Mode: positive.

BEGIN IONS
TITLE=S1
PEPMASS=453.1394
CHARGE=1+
85.0294 4 C4H5O2+
123.0443 45 C7H7O2+
139.0389 100 C7H7O3+
140.0439 11
147.0443 14 C9H7O2+
163.0408 4
165.0549 21 C9H9O3+
207.0675 8
239.0920 7 C12H15O5+
291.0864 23 C15H15O6+
292.0927 4
END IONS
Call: Tentatively Catechin 7-O-glucopyranoside, OCC1OC(Oc2cc(O)c3c(c2)OC(c2ccc(O)c(O)c2)C(O)C3)C(O)C(O)C1O or a related isomer (C21H24O11, [M+H]+). It comes off at 0.7 min.
Ranked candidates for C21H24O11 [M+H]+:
Catechin 7-O-glucopyranoside, OCC1OC(Oc2cc(O)c3c(c2)OC(c2ccc(O)c(O)c2)C(O)C3)C(O)C(O)C1O 0.50
Catechin-5-O-glucoside, OCC1OC(Oc2cc(O)cc3c2CC(O)C(c2ccc(O)c(O)c2)O3)C(O)C(O)C1O 0.17
Catechin 4'-O-glucopyranoside, OCC1OC(Oc2ccc(C3Oc4cc(O)cc(O)c4CC3O)cc2O)C(O)C(O)C1O 0.07
Catechin 3'-glucoside, OCC1OC(Oc2cc(C3Oc4cc(O)cc(O)c4CC3O)ccc2O)C(O)C(O)C1O 0.05
not listed 0.21

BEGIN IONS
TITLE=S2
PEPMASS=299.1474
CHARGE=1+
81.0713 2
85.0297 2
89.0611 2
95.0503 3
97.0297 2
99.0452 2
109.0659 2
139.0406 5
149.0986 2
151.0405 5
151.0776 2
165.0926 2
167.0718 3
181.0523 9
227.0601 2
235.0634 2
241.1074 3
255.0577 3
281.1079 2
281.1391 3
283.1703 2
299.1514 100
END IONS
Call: No annotation. It comes off at 0.7 min.

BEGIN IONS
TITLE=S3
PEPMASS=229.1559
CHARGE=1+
81.0713 6
84.9611 6
85.0653 9 C5H9O+
86.0970 100 C5H12N+
95.0506 5
95.0868 5
97.0653 10 C6H9O+
99.0456 6
107.0873 5
109.0652 7 C7H9O+
111.0820 5
116.0708 52 C5H10NO2+
123.0810 7
130.1245 5
167.0702 65
167.1068 10 C10H15O2+
168.0740 8
169.0884 5
193.0884 5
201.0463 8
219.0575 5
229.1546 25 precursor
END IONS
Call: C11H21N2O3+; most likely C11H20N2O3 as [M+H]+. No structure assigned. Likely class: Carboxylic acids and derivatives. This scan alone may not settle the call. It comes off at 0.7 min.
Ranked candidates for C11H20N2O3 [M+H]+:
Leucylproline, CC(C)CC(N)C(=O)N1CCCC1C(=O)O 0.08
H-Ile-Pro-OH, CCC(C)C(N)C(=O)N1CCCC1C(=O)O 0.03
not listed 0.89

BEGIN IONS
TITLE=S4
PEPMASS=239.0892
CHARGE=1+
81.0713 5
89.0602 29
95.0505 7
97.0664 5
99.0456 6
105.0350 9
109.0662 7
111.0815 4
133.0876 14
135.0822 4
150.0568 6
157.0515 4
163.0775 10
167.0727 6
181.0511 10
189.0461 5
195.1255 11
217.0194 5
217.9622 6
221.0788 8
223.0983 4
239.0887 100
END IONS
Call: Ion formula C10H16NaO5+; adduct and structure open. This scan alone may not settle the call. It comes off at 0.8 min.

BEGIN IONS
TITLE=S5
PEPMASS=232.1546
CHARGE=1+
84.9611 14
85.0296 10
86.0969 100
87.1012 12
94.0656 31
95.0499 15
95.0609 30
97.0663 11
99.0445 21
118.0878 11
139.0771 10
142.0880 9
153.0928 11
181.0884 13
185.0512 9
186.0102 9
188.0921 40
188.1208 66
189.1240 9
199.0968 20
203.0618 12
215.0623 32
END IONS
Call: Ion formula C11H22NO4+; adduct and structure open. It comes off at 0.8 min.

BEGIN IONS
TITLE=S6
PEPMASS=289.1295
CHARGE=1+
111.0442 8 C6H7O2+
123.0442 29 C7H7O2+
127.0407 6
127.0768 3
131.0833 4
135.0441 29 C8H7O2+
136.0493 4
139.0389 48 C7H7O3+
147.0458 4
151.0391 10 C8H7O3+
159.0792 5
163.0388 7 C9H7O3+
165.0565 4
176.1182 20 C10H14N3+
198.0906 4 C13H12NO+
212.0738 12
230.0811 68 C13H12NO3+
231.0846 11
244.1120 4
267.9944 4
271.1245 6
289.1290 100 precursor
END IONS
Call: C14H17N4O3+; most likely C14H16N4O3 as [M+H]+. No structure assigned. It comes off at 0.8 min.

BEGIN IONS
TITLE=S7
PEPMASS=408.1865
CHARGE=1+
167.0702 100 C9H11O3+
168.0735 13
193.0884 5
211.0962 20 C11H15O4+
229.1068 9 C11H17O5+
303.0910 6
END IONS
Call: Tentatively COc1cc(CC(O)CO)cc(OC)c1OC1OC(CO)C(O)C(O)C1O or a related isomer (C17H26O10, [M+NH4]+). It comes off at 0.8 min.
Ranked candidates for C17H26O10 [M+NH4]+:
COc1cc(CC(O)CO)cc(OC)c1OC1OC(CO)C(O)C(O)C1O 0.53
Todatriol glucoside, COc1cc(CC(O)COC2OC(CO)C(O)C(O)C2O)cc(O)c1OC 0.10
COc1cc(CC(O)COC2OC(CO)C(O)C(O)C2O)cc(OC)c1O 0.06
not listed 0.31

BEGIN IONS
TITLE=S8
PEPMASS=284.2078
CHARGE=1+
84.0457 7
85.0292 6 C4H5O2+
85.0661 6
89.0602 68 C4H9O2+
95.0502 6
99.0451 8 C5H7O2+
110.0724 6
116.0721 7
121.1024 6
127.0767 7
133.0877 58
134.0909 6
152.0565 31
157.0190 9
163.0774 6
167.0714 7
177.1138 6
183.1155 28
239.1490 100 C10H23O6+
240.1539 10
240.2348 7
253.0869 7
END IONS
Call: C12H30NO6+; most likely C12H26O6 as [M+NH4]+. No structure assigned. This scan alone may not settle the call. It comes off at 0.8 min.
Ranked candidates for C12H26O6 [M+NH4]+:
3,6,9,12,15-Pentaoxaheptadecan-1-ol, CCOCCOCCOCCOCCOCCO 0.44
not listed 0.56

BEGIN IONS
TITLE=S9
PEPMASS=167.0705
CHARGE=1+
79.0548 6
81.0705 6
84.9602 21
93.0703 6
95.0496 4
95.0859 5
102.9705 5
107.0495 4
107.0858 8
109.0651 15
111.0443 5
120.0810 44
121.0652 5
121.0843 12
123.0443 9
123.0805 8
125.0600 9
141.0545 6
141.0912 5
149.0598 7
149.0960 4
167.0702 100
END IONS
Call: Precursor loses H2O to 149.0598, C2H2O to 125.0600, C2H2O3 to 93.0703, C3H2O3 to 81.0705. Low-mass fragments fit 125.0600 C7H9O2+, 123.0443 C7H7O2+, 121.0652 C8H9O+, 111.0443 C6H7O2+, 109.0651 C7H9O+, 107.0858 C8H11+, 107.0495 C7H7O+, 95.0859 C7H11+, 95.0496 C6H7O+, 93.0703 C7H9+, 81.0705 C6H9+, 79.0548 C6H7+. It comes off at 0.8 min.

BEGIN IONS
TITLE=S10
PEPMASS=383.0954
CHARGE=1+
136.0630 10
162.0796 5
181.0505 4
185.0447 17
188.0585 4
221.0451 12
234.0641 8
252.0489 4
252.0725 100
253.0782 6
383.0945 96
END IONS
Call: Best ion formula, uncertain: C15H20NaO10+. It comes off at 0.8 min.

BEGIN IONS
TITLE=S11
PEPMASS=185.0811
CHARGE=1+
81.0704 57 C6H9+
85.0654 34 C5H9O+
93.0713 28
95.0870 33
97.0652 58 C6H9O+
98.0605 54
99.0819 33
109.0650 72 C7H9O+
113.0963 32 C7H13O+
121.0650 56 C8H9O+
123.0821 34
125.0598 100 C7H9O2+
127.0754 40 C7H11O2+
139.0753 50 C8H11O2+
141.0909 59 C8H13O2+
149.0598 37 C9H9O2+
153.0546 47 C8H9O3+
163.9401 32
166.0885 42
167.0726 38
167.1090 28
185.0806 31 precursor
END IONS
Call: C9H13O4+; most likely C9H12O4 as [M+H]+. No structure assigned. It comes off at 0.8 min.
Ranked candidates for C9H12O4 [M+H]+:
Vanylglycol, COc1cc(C(O)CO)ccc1O 0.15
not listed 0.85

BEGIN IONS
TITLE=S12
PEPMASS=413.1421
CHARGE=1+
121.0832 2
136.0513 2 C8H8O2+•
181.0499 12 C9H9O4+
189.0547 2 C11H9O3+
193.0555 2
237.0289 2
250.0849 9
251.0927 11 C13H15O5+
282.1493 3
413.1415 100 precursor
END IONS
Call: C17H26NaO10+; most likely C17H26O10 as [M+Na]+. No structure assigned. This scan alone may not settle the call. It comes off at 0.8 min.
Ranked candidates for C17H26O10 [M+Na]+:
COc1cc(CC(O)CO)cc(OC)c1OC1OC(CO)C(O)C(O)C1O 0.17
not listed 0.83

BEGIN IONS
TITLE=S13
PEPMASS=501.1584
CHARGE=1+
137.0598 13 C8H9O2+
206.0572 3 C11H10O4+•
215.0996 1
236.1293 2
317.0837 20 C11H18NaO9+
501.1575 100 precursor
END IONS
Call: Best ion formula, uncertain: C20H30NaO13+. It comes off at 0.8 min.
Ranked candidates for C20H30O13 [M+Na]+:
Kelampayoside A, COc1cc(OC2OC(COC3OCC(O)(CO)C3O)C(O)C(O)C2O)cc(OC)c1OC 0.19
not listed 0.81

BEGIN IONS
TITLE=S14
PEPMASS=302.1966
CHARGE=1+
81.0705 8 C6H9+
86.0979 8
102.0917 100 C5H12NO+
103.0963 5
123.0442 24 C7H7O2+
123.1170 29 C9H15+
137.0601 9 C8H9O2+
139.0390 12 C7H7O3+
147.0440 14 C9H7O2+
151.0390 67 C8H7O3+
152.0443 5
163.0411 7
165.0544 7 C9H9O3+
181.0521 9
193.0524 5
285.0796 5
302.1959 78 precursor
END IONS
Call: Tentatively CC1(C)CC(OC(=O)CCC(=O)O)CC(C)(C)N1CCO (C15H27NO5, [M+H]+). It comes off at 0.8 min.
Ranked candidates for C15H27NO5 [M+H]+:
CC1(C)CC(OC(=O)CCC(=O)O)CC(C)(C)N1CCO 0.70
not listed 0.30

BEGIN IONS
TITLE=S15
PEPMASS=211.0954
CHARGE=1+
93.0714 7
95.0496 9 C6H7O+
95.0870 10
99.0446 10 C5H7O2+
105.0350 24
107.0496 8 C7H7O+
109.0651 10 C7H9O+
121.0665 8
125.0598 40 C7H9O2+
135.0441 15 C8H7O2+
149.0597 60 C9H9O2+
151.0390 44 C8H7O3+
153.0545 12 C8H9O3+
153.0914 8 C9H13O2+
165.0570 25
167.0702 100 C9H11O3+
168.0739 11
177.0574 13
189.0435 17
193.0856 8 C11H13O3+
195.0651 12 C10H11O4+
211.0941 49 precursor
END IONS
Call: Best ion formula, uncertain: C11H15O4+. This scan alone may not settle the call. It comes off at 0.8 min.

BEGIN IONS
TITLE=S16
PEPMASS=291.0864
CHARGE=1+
95.0503 4
123.0442 54 C7H7O2+
139.0390 100 C7H7O3+
140.0442 13
147.0441 17 C9H7O2+
161.0610 5
165.0548 24 C9H9O3+
176.1198 5
198.0907 4
205.9918 4
207.0686 11
267.9933 10
291.0872 8 precursor
END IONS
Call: Tentatively epicatechin, Oc1cc(O)c2c(c1)OC(c1ccc(O)c(O)c1)C(O)C2 (C15H14O6, [M+H]+). It comes off at 0.8 min.
Ranked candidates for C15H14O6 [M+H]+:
epicatechin, Oc1cc(O)c2c(c1)OC(c1ccc(O)c(O)c1)C(O)C2 0.50
Oc1cc(O)c(CC2OC2c2ccc(O)c(O)c2)c(O)c1 0.03
not listed 0.47

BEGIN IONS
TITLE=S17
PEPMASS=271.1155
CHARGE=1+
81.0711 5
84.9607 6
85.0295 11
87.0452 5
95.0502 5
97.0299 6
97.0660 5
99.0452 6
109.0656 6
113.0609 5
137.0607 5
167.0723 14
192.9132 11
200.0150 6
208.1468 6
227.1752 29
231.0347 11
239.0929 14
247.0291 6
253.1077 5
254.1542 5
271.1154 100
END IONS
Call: Low-mass fragments fit 109.0656 C7H9O+. It comes off at 0.8 min.

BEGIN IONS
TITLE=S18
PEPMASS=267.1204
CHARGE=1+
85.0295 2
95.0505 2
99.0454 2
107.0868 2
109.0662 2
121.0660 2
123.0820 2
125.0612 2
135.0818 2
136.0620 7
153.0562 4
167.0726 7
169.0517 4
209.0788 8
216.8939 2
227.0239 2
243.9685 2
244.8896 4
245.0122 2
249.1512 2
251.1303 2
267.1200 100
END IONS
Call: Not annotated. It comes off at 0.8 min.

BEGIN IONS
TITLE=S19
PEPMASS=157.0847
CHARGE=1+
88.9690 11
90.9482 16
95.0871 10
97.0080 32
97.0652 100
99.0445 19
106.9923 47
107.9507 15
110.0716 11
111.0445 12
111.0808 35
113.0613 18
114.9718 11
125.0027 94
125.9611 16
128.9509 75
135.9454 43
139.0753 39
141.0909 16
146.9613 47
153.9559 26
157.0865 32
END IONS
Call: Precursor loses H2O to 139.0753. Low-mass fragments fit 111.0808 C7H11O+, 111.0445 C6H7O2+, 99.0445 C5H7O2+, 97.0652 C6H9O+. It comes off at 0.8 min.

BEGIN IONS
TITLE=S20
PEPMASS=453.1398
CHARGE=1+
123.0441 51 C7H7O2+
139.0389 100 C7H7O3+
140.0439 9
147.0442 13 C9H7O2+
165.0571 22
207.0684 7
291.0859 28 C15H15O6+
292.0919 5
END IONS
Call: Tentatively Catechin 7-O-glucopyranoside, OCC1OC(Oc2cc(O)c3c(c2)OC(c2ccc(O)c(O)c2)C(O)C3)C(O)C(O)C1O or a related isomer (C21H24O11, [M+H]+). It comes off at 0.9 min.
Ranked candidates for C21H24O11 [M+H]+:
Catechin 7-O-glucopyranoside, OCC1OC(Oc2cc(O)c3c(c2)OC(c2ccc(O)c(O)c2)C(O)C3)C(O)C(O)C1O 0.50
Catechin-5-O-glucoside, OCC1OC(Oc2cc(O)cc3c2CC(O)C(c2ccc(O)c(O)c2)O3)C(O)C(O)C1O 0.17
Catechin 4'-O-glucopyranoside, OCC1OC(Oc2ccc(C3Oc4cc(O)cc(O)c4CC3O)cc2O)C(O)C(O)C1O 0.07
Catechin 3'-glucoside, OCC1OC(Oc2cc(C3Oc4cc(O)cc(O)c4CC3O)ccc2O)C(O)C(O)C1O 0.05
not listed 0.21

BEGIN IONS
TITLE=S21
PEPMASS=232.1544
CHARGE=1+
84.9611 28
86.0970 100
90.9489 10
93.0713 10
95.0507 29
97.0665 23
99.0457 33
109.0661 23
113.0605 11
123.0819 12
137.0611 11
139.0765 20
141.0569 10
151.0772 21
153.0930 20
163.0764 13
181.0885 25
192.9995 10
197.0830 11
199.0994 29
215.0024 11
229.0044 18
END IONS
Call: Ion formula C11H22NO4+; adduct and structure open. Much of the strong signal is not assigned to this ion. It comes off at 0.9 min.

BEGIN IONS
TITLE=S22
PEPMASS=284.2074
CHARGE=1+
85.0296 6
89.0602 89 C4H9O2+
95.0502 7 C6H7O+
95.0867 7
99.0452 9
109.0660 6
116.0715 6
121.1018 7
133.0862 78 C6H13O3+
152.0586 29
171.0341 7
199.0669 20
217.0780 29
227.0257 5
227.0593 8
239.1485 100 C10H23O6+
240.1545 7
243.9668 5
245.0136 8
245.0722 20
253.0865 9
267.1232 10
END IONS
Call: C12H30NO6+; most likely C12H26O6 as [M+NH4]+. No structure assigned. This scan alone may not settle the call. It comes off at 0.9 min.

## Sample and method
Listed for the study as a whole: Homo sapiens, environmental samples
Mass spectrometer: Orbitrap (Q-Exactive)
Preparation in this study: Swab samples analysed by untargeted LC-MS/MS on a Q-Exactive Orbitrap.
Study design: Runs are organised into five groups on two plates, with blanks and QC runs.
Material: swab
Repository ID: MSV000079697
